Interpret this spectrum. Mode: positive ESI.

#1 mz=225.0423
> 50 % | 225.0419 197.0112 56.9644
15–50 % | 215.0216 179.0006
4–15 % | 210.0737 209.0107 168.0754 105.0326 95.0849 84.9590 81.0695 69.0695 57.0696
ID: Likely calcium adduct ion: CaC9H13O4+. RT = 469 s

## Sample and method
Species: Homo sapiens
Mass spectrometer: Orbitrap Fusion Lumos
This injection: material: plasma (NIST RM 8231 suite); extract: cold ethanol protein precipitation; method: C18 HSS T3, positive mode; group: suite 3 material A
Project: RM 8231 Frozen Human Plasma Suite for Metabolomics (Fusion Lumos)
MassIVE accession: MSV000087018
